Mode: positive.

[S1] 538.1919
97.028/100 = C5H5O2+, 220.061/68 = C11H10NO4+, 400.124/27 = C17H22NO10+, 254.066/20 = C11H12NO6+, 238.072/14 = C11H12NO5+, 124.039/13 = C6H6NO2+, 106.029/12 = C6H4NO+, 221.063/8, 98.032/6, 401.129/6, 256.081/4, 196.061/3, 280.082/3, 255.069/2, 121.065/2, 239.075/2
[M+H]+ of C25H31NO12; a weak lead is O=C(OCC1(O)COC(OC2C(Oc3ccc(CCO)cc3)OC(CO)C(O)C2O)C1O)c1cccnc1 or something close to it. Likely class: Organooxygen compounds. RT 217 s.
Possible structures for C25H31NO12 [M+H]+ (probability): O=C(OCC1(O)COC(OC2C(Oc3ccc(CCO)cc3)OC(CO)C(O)C2O)C1O)c1cccnc1, p=0.56 | O=C(OCC1(O)COC(OC2C(Oc3ccc(CCO)cc3)OC(CO)C(O)C2O)C1O)c1ccccn1, p=0.08 | something else, p=0.36

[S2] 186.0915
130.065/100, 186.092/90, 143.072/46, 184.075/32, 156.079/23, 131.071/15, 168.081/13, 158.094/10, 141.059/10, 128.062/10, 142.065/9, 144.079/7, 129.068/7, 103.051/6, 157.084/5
Losses from the precursor: H2O to 168.081, CH2O to 156.079. By mass alone: 168.081 C12H10N+, 142.065 C10H8N+, 130.065 C9H8N+. No confident formula. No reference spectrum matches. RT 218 s.

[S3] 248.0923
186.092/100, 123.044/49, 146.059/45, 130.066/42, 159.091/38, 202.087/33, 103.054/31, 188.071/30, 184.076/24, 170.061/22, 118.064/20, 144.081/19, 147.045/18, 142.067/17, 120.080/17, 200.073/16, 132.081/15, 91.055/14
Likely formula C13H13NO4 ([M+H]+, ion C13H14NO4+). RT 222 s.

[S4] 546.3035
546.303/100 = C26H40N7O6+ precursor, 175.120/20 = C6H15N4O2+, 86.098/16, 231.114/12, 271.180/11 = C17H23N2O+, 158.093/10 = C6H12N3O2+, 120.081/7 = C8H10N+, 329.175/7 = C20H25O4+, 285.128/5 = C21H17O+, 544.189/5, 272.182/4, 115.085/4, 116.072/4
Likely formula C26H39N7O6 ([M+H]+, ion C26H40N7O6+). Likely class: Polypeptides. A better scan would help confirm this. RT 228 s.
Possible structures for C26H39N7O6 [M+H]+ (probability): CC(C)CC(NC(=O)C(CCCNC(=N)N)NC(=O)C1CCC(=O)N1)C(=O)NC(Cc1ccccc1)C(=O)O (in silico), p=0.07 | CCC(C)C(NC(=O)C(CCCNC(=N)N)NC(=O)C1CCC(=O)N1)C(=O)NC(Cc1ccccc1)C(=O)O (in silico), p=0.07 | something else, p=0.86

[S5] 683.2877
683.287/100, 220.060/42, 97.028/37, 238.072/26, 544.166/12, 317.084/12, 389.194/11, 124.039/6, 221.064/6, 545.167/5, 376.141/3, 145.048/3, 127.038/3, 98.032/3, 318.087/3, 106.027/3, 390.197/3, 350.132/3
Best ion formula, uncertain: C31H48NaO15+. Another ion of the same compound would help confirm this. RT 232 s.

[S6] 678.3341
97.028/100 = C5H5O2+, 367.214/95 = C23H29NO3+•, 220.061/78 = C11H10NO4+, 349.199/64, 331.191/54 = C20H27O4+, 238.071/51 = C11H12NO5+, 285.184/43 = C19H25O2+, 313.180/39 = C20H25O3+, 544.167/28, 368.214/26 = C27H28O+•, 267.175/25 = C19H23O+, 317.084/21, 303.196/21 = C19H27O3+, 124.039/18, 167.071/16 = C9H11O3+, 350.205/15, 389.193/15, 275.200/13 = C18H27O2+
Best ion formula, uncertain: C31H52NO15+. RT 233 s.

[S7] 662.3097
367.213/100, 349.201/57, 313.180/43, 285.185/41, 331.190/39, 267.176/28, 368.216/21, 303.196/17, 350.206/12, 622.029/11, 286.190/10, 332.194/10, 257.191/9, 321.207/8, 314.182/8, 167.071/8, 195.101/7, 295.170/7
Formula candidates: C31H49N3NaO9S+ (score 0.11, explains 96%). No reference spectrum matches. RT 233 s.

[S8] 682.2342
220.061/100 = C11H10NO4+, 544.166/88 = C23H30NO14+, 97.028/81 = C5H5O2+, 238.072/49 = C11H12NO5+, 400.124/27 = C17H22NO10+, 545.170/24, 124.039/14 = C6H6NO2+, 254.066/14 = C11H12NO6+, 221.064/13, 382.113/12 = C17H20NO9+, 482.167/12 = C22H28NO11+, 127.039/11 = C6H7O3+, 526.155/9 = C23H28NO13+, 256.083/7, 106.029/7 = C6H4NO+, 145.049/6 = C6H9O4+, 239.075/6, 682.234/6 = C31H40NO16+ precursor
Likely formula C31H39NO16 ([M+H]+, ion C31H40NO16+). RT 239 s.

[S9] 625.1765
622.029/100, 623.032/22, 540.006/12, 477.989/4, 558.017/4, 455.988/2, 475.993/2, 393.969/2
Composition C28H33O16+; not identified further. Much of the strong signal is not assigned to this ion. RT 241 s.

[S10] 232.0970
91.054/100 = C7H7+, 158.097/84 = C11H12N+, 186.091/69 = C12H12NO+, 92.057/10, 159.099/8, 187.093/5, 131.083/5, 130.066/3, 103.053/3, 105.068/3, 129.071/2, 118.066/2, 143.076/2
Likely formula C13H13NO3 ([M+H]+, ion C13H14NO3+). RT 242 s.
Possible structures for C13H13NO3 [M+H]+ (probability): O=C(O)C(Cc1ccccc1)N1CC=CC1=O (in silico), p=0.09 | O=C(O)C1CCC(=O)N1C=Cc1ccccc1 (in silico), p=0.04 | 1-benzyl-3-oxa-8-azabicyclo[3.2.1]octane-2,4-dione, O=C1OC(=O)C2(Cc3ccccc3)CCC1N2, p=0.04 | something else, p=0.83

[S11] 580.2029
97.028/100 = C5H5O2+, 220.061/92 = C11H10NO4+, 442.135/76 = C19H24NO11+, 254.067/29 = C11H12NO6+, 238.071/27 = C11H12NO5+, 124.039/19 = C6H6NO2+, 443.140/17, 221.064/10, 106.028/9, 424.123/8 = C19H22NO10+, 280.081/7 = C13H14NO6+, 129.054/7 = C6H9O3+, 196.059/6, 98.032/6, 111.044/5 = C6H7O2+, 256.079/5, 400.122/5, 127.040/4 = C6H7O3+
Likely formula C27H33NO13 ([M+H]+, ion C27H34NO13+). RT 247 s.

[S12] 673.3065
145.049/100 = C6H9O4+, 127.039/91 = C6H7O3+, 137.096/45 = C9H13O+, 285.184/40 = C19H25O2+, 163.059/39 = C6H11O5+, 331.192/36, 103.039/30 = C4H7O3+, 349.201/30 = C20H29O5+, 313.180/28 = C20H25O3+, 367.212/26 = C20H31O6+, 267.177/25, 275.202/21, 303.196/16 = C19H27O3+, 165.092/15 = C10H13O2+, 307.104/15, 257.190/13 = C18H25O+, 85.028/10 = C4H5O2+, 146.055/10
Likely formula C32H48O15 ([M+H]+, ion C32H49O15+). RT 248 s.

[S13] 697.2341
121.028/100 = C7H5O2+, 199.076/26 = C13H11O2+, 127.039/25 = C6H7O3+, 211.061/22 = C10H11O5+, 217.085/16 = C13H13O3+, 695.289/13, 145.049/13 = C6H9O4+, 139.039/11 = C7H7O3+, 103.038/9 = C4H7O3+, 97.030/9, 355.119/8, 122.030/7, 253.107/5 = C13H17O5+, 163.064/5, 200.080/4, 271.083/3, 99.044/3, 218.089/3
Likely formula C32H40O17 ([M+H]+, ion C32H41O17+). RT 252 s.

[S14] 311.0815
156.077/100 = C6H10N3O2+ from *Nc1cc(OC)nc(OC)n1, 156.012/39 = C6H6NO2S+ from *S(=O)(=O)c1ccc(N)cc1, 108.044/32 = C6H6NO+, 311.081/20 = C12H15N4O4S+ precursor, 92.050/16 = C6H6N+ from *c1ccc(N)cc1, 154.061/12 = C6H8N3O2+ from *Nc1cc(OC)nc(OC)n1, 245.104/11 = C12H13N4O2+, 155.069/9, 218.024/9 = C6H8N3O4S+ from *S(=O)(=O)Nc1cc(OC)nc(OC)n1, 173.059/8, 157.079/7, 230.081/4, 141.053/4, 110.060/3, 157.014/3, 127.049/3, 125.059/3
[M+H]+ of C12H14N4O4S, probably Sulfadimethoxine, COc1cc(NS(=O)(=O)c2ccc(N)cc2)nc(OC)n1. Likely class: Benzene and substituted derivatives. RT 262 s.
Possible structures for C12H14N4O4S [M+H]+ (probability): Sulfadimethoxine, COc1cc(NS(=O)(=O)c2ccc(N)cc2)nc(OC)n1, p=0.79 | sulphamoprine, COc1cc(OC)nc(NS(=O)(=O)c2ccc(N)cc2)n1, p=0.09 | Sulfadoxine, COc1ncnc(NS(=O)(=O)c2ccc(N)cc2)c1OC, p=0.05 | something else, p=0.07

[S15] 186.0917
130.065/100 = C9H8N+, 186.093/53 = C12H12NO+ precursor, 156.083/28, 143.073/28 = C10H9N+•, 184.076/22, 141.071/16 = C11H9+, 115.052/15, 142.066/13 = C10H8N+, 91.055/11 = C7H7+, 144.082/10, 129.069/9 = C10H9+, 167.073/9, 128.061/9, 131.070/9, 116.062/8, 158.097/6 = C11H12N+, 146.061/5 = C9H8NO+, 103.055/5 = C8H7+
Likely formula C12H11NO ([M+H]+, ion C12H12NO+). RT 278 s.

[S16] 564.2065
97.029/100 = C5H5O2+, 220.060/77 = C11H10NO4+, 442.136/51 = C19H24NO11+, 254.067/28 = C11H12NO6+, 238.072/23, 106.028/15 = C6H4NO+, 124.038/11, 221.062/11, 443.138/10, 127.037/7, 280.084/6, 255.069/6, 194.115/6, 400.125/6 = C17H22NO10+, 129.056/5, 382.118/5, 322.087/5, 346.095/5
Best ion formula, uncertain: C27H34NO12+. RT 288 s.

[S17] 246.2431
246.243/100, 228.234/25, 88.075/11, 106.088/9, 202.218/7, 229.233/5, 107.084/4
Composition C14H32NO2+; not identified further. A better scan would help confirm this. RT 304 s.

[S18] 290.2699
242.249/100 = C15H32NO+, 290.270/52 = C16H36NO3+ precursor, 243.251/14, 88.076/10 = C4H10NO+, 228.234/5
Likely formula C16H35NO3 ([M+H]+, ion C16H36NO3+). Likely class: Organonitrogen compounds. RT 350 s.
Possible structures for C16H35NO3 [M+H]+ (probability): N,N-bis(2-hydroxyethyl)dodecan-1-amine oxide, CCCCCCCCCCCC[N+]([O-])(CCO)CCO, p=0.46 | something else, p=0.54

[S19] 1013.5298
231.087/100 = C10H15O6+, 421.349/66, 171.064/60 = C8H11O4+, 111.044/52 = C6H7O2+, 439.355/25, 422.352/24, 232.089/15, 669.441/9 = C33H65O13+, 440.362/8, 141.019/8 = C6H5O4+, 597.381/8, 403.337/8 = C30H43+, 219.171/6, 83.049/6 = C5H7O+, 231.049/5 = C9H11O7+, 598.385/5, 175.150/5, 233.188/5
Likely formula C51H80O20 ([M+H]+, ion C51H81O20+). A better scan would help confirm this. RT 354 s.
Possible structures for C51H80O20 [M+H]+ (probability): CC1OC(OC2C(OC3C(OC4CCC5(C)C(CCC6(C)C5CC=C5C7CC(C)(C)CC(OC=CC(=O)O)C7(C)CCC56C)C4(C)CO)OC(C(=O)O)C(O)C3O)OC(CO)C(O)C2O)C(O)C(O)C1O, p=0.36 | something else, p=0.64

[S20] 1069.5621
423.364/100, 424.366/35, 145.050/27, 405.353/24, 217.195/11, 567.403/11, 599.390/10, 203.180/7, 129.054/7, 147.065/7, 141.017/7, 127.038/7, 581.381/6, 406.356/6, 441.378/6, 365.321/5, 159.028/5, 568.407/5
Composition C54H85O21+; not identified further. RT 365 s.

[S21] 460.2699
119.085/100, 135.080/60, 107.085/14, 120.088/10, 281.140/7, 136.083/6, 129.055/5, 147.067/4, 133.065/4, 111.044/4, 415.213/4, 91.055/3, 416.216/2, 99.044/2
By mass alone: 135.080 C9H11O+, 129.055 C6H9O3+, 119.085 C9H11+, 107.085 C8H11+. No confident formula. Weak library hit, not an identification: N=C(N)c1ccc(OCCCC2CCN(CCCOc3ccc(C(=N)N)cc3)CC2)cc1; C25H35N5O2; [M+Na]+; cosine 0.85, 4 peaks. RT 378 s.

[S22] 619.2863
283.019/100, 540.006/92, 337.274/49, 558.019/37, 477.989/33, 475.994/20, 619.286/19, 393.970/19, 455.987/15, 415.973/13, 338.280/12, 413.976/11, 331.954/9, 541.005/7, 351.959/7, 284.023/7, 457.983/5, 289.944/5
Probably LPI 18:2, C27H49O12P, as [M+Na]+. Much of the strong signal is not assigned to this ion. RT 389 s.

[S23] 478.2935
306.279/100 = C20H36NO+, 307.282/16, 335.258/14 = C21H35O3+, 304.265/5, 336.261/3, 308.286/3
Likely formula C23H44NO7P ([M+H]+, ion C23H45NO7P+). Likely class: Glycerophospholipids. RT 391 s.
Possible structures for C23H44NO7P [M+H]+ (probability): GP-NAE 18:2, CCCCCC=CCC=CCCCCCCCC(=O)NCCOP(=O)(O)OCC(O)CO, p=0.35 | something else, p=0.65

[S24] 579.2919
155.011/100 = C3H8O5P+, 337.273/30 = C21H37O3+, 263.239/21, 338.278/9, 98.985/7 = H4O4P+, 473.193/7, 317.063/7 = C9H18O10P+, 95.085/7 = C7H11+, 245.228/6, 109.101/5 = C8H13+, 121.101/5 = C9H13+, 163.146/5, 161.132/4 = C12H17+, 123.116/4 = C9H15+, 246.231/4, 137.132/3, 189.167/3, 151.150/3
Best ion formula, uncertain: C27H48O11P+. Likely class: Glycerophospholipids. RT 395 s.

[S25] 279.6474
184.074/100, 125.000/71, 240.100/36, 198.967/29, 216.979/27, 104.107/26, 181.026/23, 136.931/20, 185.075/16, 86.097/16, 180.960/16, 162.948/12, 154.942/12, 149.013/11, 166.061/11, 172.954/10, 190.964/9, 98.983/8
Reads as inorganic or metal-containing ion. A better scan would help confirm this. RT 403 s.

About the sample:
Source given for the study: food metagenome
Mass spectrometer: maXis
Preparation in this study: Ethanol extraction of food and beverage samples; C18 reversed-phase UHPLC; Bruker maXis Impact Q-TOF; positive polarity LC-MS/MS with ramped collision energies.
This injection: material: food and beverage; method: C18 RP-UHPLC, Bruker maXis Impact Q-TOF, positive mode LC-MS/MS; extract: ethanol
Project: Global Foodomics dataset 3500
Accession: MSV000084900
